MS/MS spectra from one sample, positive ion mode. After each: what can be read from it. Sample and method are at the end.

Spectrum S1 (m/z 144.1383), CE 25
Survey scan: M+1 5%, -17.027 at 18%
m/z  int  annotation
60.044  98  C2H6NO+ (loss of C6H12)
70.065  55  C4H8N+ (loss of C4H10O)
79.018  25
88.023  11
98.060  100
100.076  13  C5H10NO+ (loss of C3H8)
102.091  31  C5H12NO+ (loss of C3H6)
120.023  13
121.966  46
144.138  65  precursor
-> C8H18NO+; most likely C8H17NO as [M+H]+. No structure assigned. (p = 0.86). It comes off at 14.9 min.
Chance of each structure for C8H17NO [M+H]+: N-hexylacetamide, CCCCCCNC(C)=O 0.28; other 0.72

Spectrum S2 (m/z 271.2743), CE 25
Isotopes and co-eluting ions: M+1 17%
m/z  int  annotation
240.232  100  C15H30NO+ (loss of CH5N)
241.235  10
254.248  13  C16H32NO+ (loss of NH3)
271.274  47  precursor
-> Tentatively N-[3-(methylamino)propyl]dodecanamide, CCCCCCCCCCCC(=O)NCCCNC or a related isomer (C16H34N2O, [M+H]+). (p = 0.66). It comes off at 15.0 min.
Chance of each structure for C16H34N2O [M+H]+: N-[3-(methylamino)propyl]dodecanamide, CCCCCCCCCCCC(=O)NCCCNC 0.66; other 0.34

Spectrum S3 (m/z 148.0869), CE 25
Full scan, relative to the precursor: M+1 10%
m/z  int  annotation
65.039  1  C5H5+ (loss of C3H5N3)
84.045  3
91.054  11  C7H7+ (loss of CH3N3)
92.062  2  C7H8+•
93.070  2  C7H9+ (loss of CHN3)
95.049  2
120.056  2  C6H6N3+ (loss of C2H4)
120.081  6
123.964  2
148.087  100  precursor
-> C8H10N3+; most likely C8H9N3 as [M+H]+. No structure assigned. (p = 0.84). It comes off at 15.0 min.

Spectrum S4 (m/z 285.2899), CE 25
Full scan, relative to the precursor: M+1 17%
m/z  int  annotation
240.232  100  C15H30NO+ (loss of C2H7N)
241.235  11
285.290  76  precursor
-> [M+H]+ of C17H36N2O; probably N-[3-(Dimethylamino)propyl]dodecanamide, CCCCCCCCCCCC(=O)NCCCN(C)C or a near isomer. (p = 0.90). It comes off at 15.0 min.
Chance of each structure for C17H36N2O [M+H]+: N-[3-(Dimethylamino)propyl]dodecanamide, CCCCCCCCCCCC(=O)NCCCN(C)C 0.90; other 0.10

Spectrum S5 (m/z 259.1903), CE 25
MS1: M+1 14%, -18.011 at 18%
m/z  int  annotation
57.070  18  C4H9+
85.028  22  C4H5O2+
101.060  56  C5H9O2+
111.044  53  C6H7O2+
129.055  78  C6H9O3+
147.065  41  C6H11O4+
166.946  37
194.941  100
212.951  23
217.957  61
-> C14H27O4+; most likely C14H26O4 as [M+H]+. No structure assigned. (p = 0.98). It comes off at 15.0 min.
Chance of each structure for C14H26O4 [M+H]+: Mono(2-ethylhexyl) adipate, CCCCC(CC)COC(=O)CCCCC(=O)O 0.12; Diisobutyl adipate, CC(C)COC(=O)CCCCC(=O)OCC(C)C 0.06; dibutyladipate, CCCCOC(=O)CCCCC(=O)OCCCC 0.04; other 0.78

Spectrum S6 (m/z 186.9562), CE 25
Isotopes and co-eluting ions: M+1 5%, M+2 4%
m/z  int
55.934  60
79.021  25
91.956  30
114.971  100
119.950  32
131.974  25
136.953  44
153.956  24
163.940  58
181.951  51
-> Likely inorganic or metal-containing ion. (p = 0.80). It comes off at 15.0 min.

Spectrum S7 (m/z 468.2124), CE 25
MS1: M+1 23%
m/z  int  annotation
345.144  100  C18H21N2O5+
346.148  15
468.212  11  precursor
-> Tentatively COc1ccc(NC(=O)NCC2OC(Cc3cc(-c4ccc(OC)cc4)on3)CCC2O)cc1 or a related isomer (C25H29N3O6, [M+H]+). (p = 0.51). It comes off at 15.1 min.
Chance of each structure for C25H29N3O6 [M+H]+: COc1ccc(NC(=O)NCC2OC(Cc3cc(-c4ccc(OC)cc4)on3)CCC2O)cc1 0.33; COc1ccc(-c2cc(CC3CCC(O)C(CNC(=O)Nc4ccccc4OC)O3)no2)cc1 0.17; COc1ccccc1NC(=O)NCC1OC(Cc2cc(COc3ccccc3)on2)CCC1O 0.05; COc1ccc(NC(=O)NCC2OC(Cc3cc(COc4ccccc4)on3)CCC2O)cc1 0.04; other 0.41

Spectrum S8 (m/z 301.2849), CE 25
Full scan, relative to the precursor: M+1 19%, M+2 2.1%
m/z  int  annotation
84.081  7  C5H10N+
202.078  6
240.232  100  C15H30NO+ (loss of C2H7NO)
241.236  10
301.285  18  precursor
-> [M+H]+ of C17H36N2O2; probably lauramidopropyl dimethylamine oxide, CCCCCCCCCCCC(=O)NCCC[N+](C)(C)[O-] or a near isomer. (p = 0.74). It comes off at 15.1 min.
Chance of each structure for C17H36N2O2 [M+H]+: lauramidopropyl dimethylamine oxide, CCCCCCCCCCCC(=O)NCCC[N+](C)(C)[O-] 0.74; other 0.26

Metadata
Organism or sample type: Homo sapiens
Instrument: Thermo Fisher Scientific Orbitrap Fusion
Material: infant stool
Extract: methanol
Clinical group: maternal vitamin D deficient (25-D <20 ng/mL)
Sample metadata: vitamin d status: Low; sample source: Infant Stool MS Ionization; chromatography: Reversed phase; Phenomenex Luna C18 (100 mm x 1 mm, 3-micron, 100 angstrom Pore)
Dataset: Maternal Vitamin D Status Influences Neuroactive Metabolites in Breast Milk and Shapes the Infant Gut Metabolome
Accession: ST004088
